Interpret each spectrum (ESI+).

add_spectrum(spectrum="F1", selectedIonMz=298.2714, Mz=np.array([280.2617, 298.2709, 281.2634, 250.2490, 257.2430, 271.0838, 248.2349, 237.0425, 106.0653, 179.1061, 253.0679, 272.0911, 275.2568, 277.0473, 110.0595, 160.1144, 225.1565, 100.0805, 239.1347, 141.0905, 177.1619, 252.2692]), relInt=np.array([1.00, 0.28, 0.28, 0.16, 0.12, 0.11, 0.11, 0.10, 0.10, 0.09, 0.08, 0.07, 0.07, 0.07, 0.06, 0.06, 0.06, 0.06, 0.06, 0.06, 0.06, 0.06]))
Best ion formula, uncertain: C18H36NO2+. tR 282 s.
Annotated peaks: 298.2709 precursor | 280.2617 C18H34NO+ (H2O lost) | 252.2692 C17H34N+ (CH2O2 lost) | 250.2490 C17H32N+ (CH4O2 lost) | 248.2349 C17H30N+ (CH6O2 lost) | 141.0905 C8H13O2+ | 110.0595 C6H8NO+ | 106.0653 C7H8N+

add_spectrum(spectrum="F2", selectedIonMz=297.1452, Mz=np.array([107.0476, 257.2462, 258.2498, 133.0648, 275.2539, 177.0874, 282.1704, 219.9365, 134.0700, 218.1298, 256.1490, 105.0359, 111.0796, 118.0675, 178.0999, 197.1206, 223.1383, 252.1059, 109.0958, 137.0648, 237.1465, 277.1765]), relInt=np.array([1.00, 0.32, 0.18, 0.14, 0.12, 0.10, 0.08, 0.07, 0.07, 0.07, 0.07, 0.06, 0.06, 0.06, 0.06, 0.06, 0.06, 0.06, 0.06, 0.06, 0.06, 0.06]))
Best ion formula, uncertain: C19H21O3+. This scan alone may not settle the call. tR 261 s.
Chance of each structure for C19H20O3 [M+H]+: 0.12 Platyphyllenone, O=C(C=CCCc1ccc(O)cc1)CCc1ccc(O)cc1 | 0.88 not listed
Annotated peaks: 133.0648 C9H9O+ | 111.0796 C7H11O+ | 107.0476 C7H7O+

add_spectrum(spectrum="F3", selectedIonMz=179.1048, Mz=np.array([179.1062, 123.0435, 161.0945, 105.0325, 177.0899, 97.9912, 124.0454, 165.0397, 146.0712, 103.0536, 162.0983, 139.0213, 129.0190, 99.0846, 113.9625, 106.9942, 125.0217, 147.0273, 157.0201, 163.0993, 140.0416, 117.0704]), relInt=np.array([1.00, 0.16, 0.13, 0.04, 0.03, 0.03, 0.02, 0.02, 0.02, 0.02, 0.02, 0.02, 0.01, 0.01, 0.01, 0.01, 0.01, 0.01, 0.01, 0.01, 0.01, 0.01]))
The ion is C11H15O2+. This scan alone may not settle the call. tR 281 s.
Annotated peaks: 179.1062 precursor | 161.0945 C11H13O+ (H2O lost) | 123.0435 C7H7O2+ (C4H8 lost) | 117.0704 C9H9+ (C2H6O2 lost) | 105.0325 C7H5O+ (C4H10O lost) | 103.0536 C8H7+ (C3H8O2 lost)

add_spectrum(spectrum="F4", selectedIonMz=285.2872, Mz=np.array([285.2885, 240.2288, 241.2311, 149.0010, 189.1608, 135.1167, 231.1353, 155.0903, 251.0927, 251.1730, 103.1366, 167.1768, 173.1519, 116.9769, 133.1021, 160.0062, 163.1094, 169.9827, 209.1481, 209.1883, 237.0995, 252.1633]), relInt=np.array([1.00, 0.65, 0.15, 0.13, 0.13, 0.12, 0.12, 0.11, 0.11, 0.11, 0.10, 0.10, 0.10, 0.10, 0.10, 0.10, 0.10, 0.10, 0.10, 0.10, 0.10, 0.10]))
Best ion formula, uncertain: C17H37N2O+. This scan alone may not settle the call. tR 273 s.

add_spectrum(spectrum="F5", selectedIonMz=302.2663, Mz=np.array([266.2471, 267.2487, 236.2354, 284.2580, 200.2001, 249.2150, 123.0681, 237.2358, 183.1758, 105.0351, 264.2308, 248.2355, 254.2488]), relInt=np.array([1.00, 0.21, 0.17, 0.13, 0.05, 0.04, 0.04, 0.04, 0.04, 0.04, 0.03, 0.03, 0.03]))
Tentatively the lipid SPB 17:1;O3 (C17H35NO3, [M+H]+). tR 266 s.
Annotated peaks: 284.2580 C17H34NO2+ (H2O lost) | 266.2471 C17H32NO+ (2 H2O lost) | 236.2354 C16H30N+ (CH6O3 lost) | 200.2001 C12H26NO+

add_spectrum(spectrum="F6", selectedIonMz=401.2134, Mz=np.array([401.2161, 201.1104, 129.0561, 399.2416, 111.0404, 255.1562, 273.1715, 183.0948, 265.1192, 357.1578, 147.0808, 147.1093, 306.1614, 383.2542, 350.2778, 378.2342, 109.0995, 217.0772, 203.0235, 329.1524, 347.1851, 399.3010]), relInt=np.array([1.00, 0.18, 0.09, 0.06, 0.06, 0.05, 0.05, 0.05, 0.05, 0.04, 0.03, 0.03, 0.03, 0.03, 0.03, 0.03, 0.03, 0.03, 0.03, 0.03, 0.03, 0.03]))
Best ion formula, uncertain: C20H33O8+. This scan alone may not settle the call. tR 279 s.

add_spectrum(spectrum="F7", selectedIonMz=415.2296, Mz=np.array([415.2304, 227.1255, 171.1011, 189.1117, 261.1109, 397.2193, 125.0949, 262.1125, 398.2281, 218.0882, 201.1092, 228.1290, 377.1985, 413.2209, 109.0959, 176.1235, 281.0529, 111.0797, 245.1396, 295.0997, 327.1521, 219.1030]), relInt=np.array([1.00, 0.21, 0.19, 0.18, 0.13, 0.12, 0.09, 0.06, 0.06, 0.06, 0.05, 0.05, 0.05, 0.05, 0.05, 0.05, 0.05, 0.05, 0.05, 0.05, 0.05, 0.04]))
Best ion formula, uncertain: C21H35O8+. This ion alone may not settle the call. tR 254 s.
Annotated peaks: 415.2304 precursor | 397.2193 C21H33O7+ (H2O lost) | 245.1396 C12H21O5+ | 227.1255 C12H19O4+ | 201.1092 C10H17O4+ | 189.1117 C9H17O4+ | 171.1011 C9H15O3+ | 125.0949 C8H13O+ | 111.0797 C7H11O+

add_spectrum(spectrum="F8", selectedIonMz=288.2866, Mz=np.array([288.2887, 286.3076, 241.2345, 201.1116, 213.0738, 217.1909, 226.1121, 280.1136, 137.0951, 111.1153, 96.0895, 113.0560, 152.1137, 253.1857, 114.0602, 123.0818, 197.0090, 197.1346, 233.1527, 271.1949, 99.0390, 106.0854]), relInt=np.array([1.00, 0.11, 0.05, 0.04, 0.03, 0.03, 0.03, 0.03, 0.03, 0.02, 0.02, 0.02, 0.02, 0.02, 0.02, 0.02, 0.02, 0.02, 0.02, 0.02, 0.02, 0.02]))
Best ion formula, uncertain: C17H38NO2+. This scan alone may not settle the call. tR 274 s.

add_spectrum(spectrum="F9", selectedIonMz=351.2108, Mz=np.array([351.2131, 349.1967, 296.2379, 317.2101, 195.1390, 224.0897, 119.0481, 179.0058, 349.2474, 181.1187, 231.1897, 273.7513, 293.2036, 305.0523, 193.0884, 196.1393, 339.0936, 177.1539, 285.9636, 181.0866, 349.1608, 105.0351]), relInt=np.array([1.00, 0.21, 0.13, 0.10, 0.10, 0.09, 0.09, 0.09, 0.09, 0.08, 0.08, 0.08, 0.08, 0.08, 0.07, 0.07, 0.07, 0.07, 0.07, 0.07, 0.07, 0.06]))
Best ion formula, uncertain: C18H32NaO5+. This ion alone may not settle the call. tR 261 s.

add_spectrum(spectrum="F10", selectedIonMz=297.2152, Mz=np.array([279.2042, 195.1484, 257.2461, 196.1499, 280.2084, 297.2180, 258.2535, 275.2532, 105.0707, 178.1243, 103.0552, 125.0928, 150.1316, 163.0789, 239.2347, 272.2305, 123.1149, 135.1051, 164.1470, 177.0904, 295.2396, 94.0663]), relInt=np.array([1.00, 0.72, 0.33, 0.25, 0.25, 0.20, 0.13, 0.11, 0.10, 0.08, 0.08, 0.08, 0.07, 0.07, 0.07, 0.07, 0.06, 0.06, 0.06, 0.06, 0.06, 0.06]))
Best ion formula, uncertain: C16H29N2O3+. This scan alone may not settle the call. tR 249 s.
Annotated peaks: 297.2180 precursor | 279.2042 C16H27N2O2+ (H2O lost) | 195.1484 C11H19N2O+ | 123.1149 C9H15+ | 105.0707 C8H9+ | 103.0552 C8H7+ | 94.0663 C6H8N+

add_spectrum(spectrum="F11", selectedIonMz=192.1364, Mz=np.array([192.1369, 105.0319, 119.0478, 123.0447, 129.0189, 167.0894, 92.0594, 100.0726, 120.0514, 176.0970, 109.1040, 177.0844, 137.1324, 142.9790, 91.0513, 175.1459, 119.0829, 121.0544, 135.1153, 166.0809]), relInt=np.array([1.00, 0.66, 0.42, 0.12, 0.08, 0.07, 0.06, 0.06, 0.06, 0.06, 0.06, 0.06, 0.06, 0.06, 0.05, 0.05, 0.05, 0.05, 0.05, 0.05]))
The ion is C12H18NO+. This scan alone may not settle the call. tR 248 s.
Annotated peaks: 192.1369 precursor | 137.1324 C10H17+ (C2HNO lost) | 135.1153 C10H15+ (C2H3NO lost) | 119.0478 C8H7O+ (C4H11N lost) | 105.0319 C7H5O+ (C5H13N lost)

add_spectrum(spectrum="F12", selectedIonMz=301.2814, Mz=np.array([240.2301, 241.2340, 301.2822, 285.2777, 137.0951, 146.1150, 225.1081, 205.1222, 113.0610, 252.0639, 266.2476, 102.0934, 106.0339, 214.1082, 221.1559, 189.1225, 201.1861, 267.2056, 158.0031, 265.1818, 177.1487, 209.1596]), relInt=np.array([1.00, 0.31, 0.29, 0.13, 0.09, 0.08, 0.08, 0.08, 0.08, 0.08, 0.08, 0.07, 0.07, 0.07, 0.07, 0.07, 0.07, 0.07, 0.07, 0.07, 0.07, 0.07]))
C17H37N2O2+; most likely C17H36N2O2 as [M+H]+. No structure assigned. This scan alone may not settle the call. tR 274 s.
Chance of each structure for C17H36N2O2 [M+H]+: 0.40 lauramidopropyl dimethylamine oxide, CCCCCCCCCCCC(=O)NCCC[N+](C)(C)[O-] | 0.60 not listed
Annotated peaks: 301.2822 precursor | 266.2476 C17H32NO+ (H2O + NH3 lost) | 240.2301 C15H30NO+ (C2H7NO lost) | 201.1861 C12H25O2+ | 146.1150 C7H16NO2+ | 137.0951 C9H13O+

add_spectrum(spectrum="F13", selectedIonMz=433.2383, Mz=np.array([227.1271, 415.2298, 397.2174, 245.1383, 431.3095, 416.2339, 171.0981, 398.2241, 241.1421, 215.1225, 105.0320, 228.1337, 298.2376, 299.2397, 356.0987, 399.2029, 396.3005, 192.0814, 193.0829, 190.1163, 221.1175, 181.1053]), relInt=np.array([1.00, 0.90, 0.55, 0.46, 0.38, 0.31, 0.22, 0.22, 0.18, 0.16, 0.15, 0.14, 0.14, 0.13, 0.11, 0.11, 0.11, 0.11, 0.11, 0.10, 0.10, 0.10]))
Best ion formula, uncertain: C21H37O9+. tR 258 s.
Annotated peaks: 415.2298 C21H35O8+ (H2O lost) | 399.2029 C20H31O8+ (CH6O lost) | 397.2174 C21H33O7+ (2 H2O lost) | 245.1383 C12H21O5+ | 241.1421 C13H21O4+ | 227.1271 C12H19O4+ | 221.1175 C13H17O3+ | 193.0829 C11H13O3+ | 181.1053 C7H17O5+ | 105.0320 C7H5O+

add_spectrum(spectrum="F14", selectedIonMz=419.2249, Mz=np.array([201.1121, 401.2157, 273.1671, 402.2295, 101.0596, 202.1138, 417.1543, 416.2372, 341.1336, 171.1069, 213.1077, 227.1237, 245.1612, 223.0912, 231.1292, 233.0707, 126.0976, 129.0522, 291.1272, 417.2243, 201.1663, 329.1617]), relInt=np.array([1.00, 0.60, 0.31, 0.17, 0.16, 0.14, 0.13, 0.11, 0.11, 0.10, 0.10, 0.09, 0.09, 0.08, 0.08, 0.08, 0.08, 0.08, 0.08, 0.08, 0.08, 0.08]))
Tentatively (AA-BD)2 linear, O=C(O)CCCCC(=O)OCCCCOC(=O)CCCCC(=O)OCCCCO (C20H34O9, [M+H]+). This scan alone may not settle the call. tR 253 s.
Chance of each structure for C20H34O9 [M+H]+: 0.56 (AA-BD)2 linear, O=C(O)CCCCC(=O)OCCCCOC(=O)CCCCC(=O)OCCCCO | 0.44 not listed
Annotated peaks: 401.2157 C20H33O8+ (H2O lost) | 273.1671 C14H25O5+ | 201.1121 C10H17O4+ | 129.0522 C6H9O3+ | 101.0596 C5H9O2+

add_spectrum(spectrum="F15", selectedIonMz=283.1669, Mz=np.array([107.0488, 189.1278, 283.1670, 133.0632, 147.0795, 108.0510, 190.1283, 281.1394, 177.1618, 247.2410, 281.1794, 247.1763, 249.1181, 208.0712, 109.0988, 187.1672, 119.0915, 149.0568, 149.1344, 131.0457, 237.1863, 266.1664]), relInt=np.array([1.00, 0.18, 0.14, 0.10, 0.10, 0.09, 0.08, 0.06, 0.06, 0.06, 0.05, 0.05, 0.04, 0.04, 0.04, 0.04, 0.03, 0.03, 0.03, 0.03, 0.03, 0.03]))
Best ion formula, uncertain: C19H23O2+. This scan alone may not settle the call. tR 256 s.
Annotated peaks: 283.1670 precursor | 189.1278 C13H17O+ (C6H6O lost) | 147.0795 C10H11O+ | 133.0632 C9H9O+ | 107.0488 C7H7O+

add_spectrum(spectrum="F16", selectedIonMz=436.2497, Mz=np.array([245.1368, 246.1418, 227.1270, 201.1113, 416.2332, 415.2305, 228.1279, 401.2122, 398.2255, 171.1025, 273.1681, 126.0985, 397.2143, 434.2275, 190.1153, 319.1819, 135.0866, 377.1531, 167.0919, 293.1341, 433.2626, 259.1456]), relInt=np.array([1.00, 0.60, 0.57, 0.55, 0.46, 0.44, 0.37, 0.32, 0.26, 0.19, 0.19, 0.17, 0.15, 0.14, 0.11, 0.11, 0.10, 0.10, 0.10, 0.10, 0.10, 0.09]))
Tentatively (AA-BD)2 linear, O=C(O)CCCCC(=O)OCCCCOC(=O)CCCCC(=O)OCCCCO (C20H34O9, [M+NH4]+). This scan alone may not settle the call. tR 253 s.
Chance of each structure for C20H34O9 [M+NH4]+: 0.55 (AA-BD)2 linear, O=C(O)CCCCC(=O)OCCCCOC(=O)CCCCC(=O)OCCCCO | 0.45 not listed
Annotated peaks: 401.2122 C20H33O8+ (H2O + NH3 lost) | 273.1681 C14H25O5+ | 245.1368 C12H21O5+ | 227.1270 C12H19O4+ | 201.1113 C10H17O4+ | 167.0919 C6H15O5+

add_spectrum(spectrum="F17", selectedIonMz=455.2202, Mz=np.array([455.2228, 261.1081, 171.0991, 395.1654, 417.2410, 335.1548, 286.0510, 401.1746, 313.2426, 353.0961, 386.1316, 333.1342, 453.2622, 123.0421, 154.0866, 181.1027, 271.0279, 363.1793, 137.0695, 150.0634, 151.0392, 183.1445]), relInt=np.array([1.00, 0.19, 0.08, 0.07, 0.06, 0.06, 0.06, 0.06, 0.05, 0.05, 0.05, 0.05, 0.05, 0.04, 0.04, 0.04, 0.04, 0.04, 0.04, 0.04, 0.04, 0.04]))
Best ion formula, uncertain: C21H36NaO9+. This ion alone may not settle the call. tR 258 s.

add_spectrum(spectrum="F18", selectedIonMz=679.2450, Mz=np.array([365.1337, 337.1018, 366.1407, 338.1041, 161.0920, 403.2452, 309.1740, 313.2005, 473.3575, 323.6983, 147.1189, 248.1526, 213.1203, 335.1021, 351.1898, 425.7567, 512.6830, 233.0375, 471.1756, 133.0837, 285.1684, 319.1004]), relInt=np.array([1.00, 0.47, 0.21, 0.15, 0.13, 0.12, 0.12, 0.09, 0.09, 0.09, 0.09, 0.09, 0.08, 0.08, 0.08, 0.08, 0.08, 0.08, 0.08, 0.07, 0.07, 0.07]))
Best ion formula, uncertain: C35H35N8O5S+. tR 256 s.
Chance of each structure for C35H34N8O5S [M+H]+: 0.20 [C-]#[N+]C(=Cc1cc2c(s1)-c1ccc(N(C)CCOC(=O)NCc3ccc(COc4nc(N)nc5nc[nH]c45)cc3)cc1C2(C)C)C(=O)OC | 0.06 COC(=O)C(C#N)=Cc1cc2c(s1)-c1ccc(N(C)CCOC(=O)NCc3ccc(COc4nc(N)nc5nc[nH]c45)cc3)cc1C2(C)C | 0.74 not listed
Annotated peaks: 248.1526 C9H22N5OS+ | 161.0920 C6H13N2O3+ | 147.1189 C8H19S+

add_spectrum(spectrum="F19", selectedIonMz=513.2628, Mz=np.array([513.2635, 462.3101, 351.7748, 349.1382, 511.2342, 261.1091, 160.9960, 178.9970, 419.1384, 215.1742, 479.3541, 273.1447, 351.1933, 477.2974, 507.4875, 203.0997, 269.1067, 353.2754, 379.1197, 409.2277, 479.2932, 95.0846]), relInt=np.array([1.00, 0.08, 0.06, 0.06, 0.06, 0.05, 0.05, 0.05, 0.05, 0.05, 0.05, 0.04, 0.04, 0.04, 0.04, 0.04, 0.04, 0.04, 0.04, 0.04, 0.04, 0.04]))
Best ion formula, uncertain: C24H42NaO10+. This ion alone may not settle the call. tR 272 s.

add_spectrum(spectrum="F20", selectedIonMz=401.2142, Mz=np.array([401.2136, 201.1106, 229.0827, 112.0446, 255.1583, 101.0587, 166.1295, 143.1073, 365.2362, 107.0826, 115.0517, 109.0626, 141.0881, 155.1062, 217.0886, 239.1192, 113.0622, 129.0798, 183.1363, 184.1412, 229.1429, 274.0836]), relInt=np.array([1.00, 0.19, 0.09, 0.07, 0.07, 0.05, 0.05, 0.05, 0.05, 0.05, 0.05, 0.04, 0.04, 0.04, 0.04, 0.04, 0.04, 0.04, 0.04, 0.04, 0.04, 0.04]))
Best ion formula, uncertain: C20H33O8+. This scan alone may not settle the call. tR 252 s.

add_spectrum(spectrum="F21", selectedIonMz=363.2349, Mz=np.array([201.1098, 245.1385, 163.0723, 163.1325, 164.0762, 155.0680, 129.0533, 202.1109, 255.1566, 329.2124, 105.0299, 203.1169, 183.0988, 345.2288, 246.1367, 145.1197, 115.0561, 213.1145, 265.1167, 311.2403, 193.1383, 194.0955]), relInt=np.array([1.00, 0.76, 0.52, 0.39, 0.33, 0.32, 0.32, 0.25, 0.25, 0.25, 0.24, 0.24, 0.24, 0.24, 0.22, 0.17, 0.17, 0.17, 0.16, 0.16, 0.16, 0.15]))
The ion is C18H35O7+. This scan alone may not settle the call. Much of the strong signal is not assigned to this ion. tR 280 s.

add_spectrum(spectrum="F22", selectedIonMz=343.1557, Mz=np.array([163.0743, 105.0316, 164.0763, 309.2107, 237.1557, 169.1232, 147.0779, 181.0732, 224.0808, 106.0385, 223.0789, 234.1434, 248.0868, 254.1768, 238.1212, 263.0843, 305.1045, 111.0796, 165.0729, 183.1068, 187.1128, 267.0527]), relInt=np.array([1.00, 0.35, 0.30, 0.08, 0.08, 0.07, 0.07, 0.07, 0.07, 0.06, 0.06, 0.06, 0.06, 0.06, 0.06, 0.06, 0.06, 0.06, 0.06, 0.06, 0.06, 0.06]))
Tentatively Di(propylene glycol) dibenzoate, CC(COCC(C)OC(=O)c1ccccc1)OC(=O)c1ccccc1 (C20H22O5, [M+H]+). Likely class: Benzene and substituted derivatives. tR 259 s.
Chance of each structure for C20H22O5 [M+H]+: 0.52 Di(propylene glycol) dibenzoate, CC(COCC(C)OC(=O)c1ccccc1)OC(=O)c1ccccc1 | 0.06 2-(2-benzoyloxypropoxy)propyl benzoate, CC(COC(=O)c1ccccc1)OCC(C)OC(=O)c1ccccc1 | 0.05 3-(3-benzoyloxypropoxy)propyl benzoate, O=C(OCCCOCCCOC(=O)c1ccccc1)c1ccccc1 | 0.37 not listed
Annotated peaks: 187.1128 C13H15O+ | 169.1232 C10H17O2+ | 165.0729 C6H13O5+ | 163.0743 C10H11O2+ | 147.0779 C10H11O+ | 111.0796 C7H11O+ | 105.0316 C7H5O+

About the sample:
Species: Homo sapiens
Acquired on: maXis
Run details: material: skin swab
Title: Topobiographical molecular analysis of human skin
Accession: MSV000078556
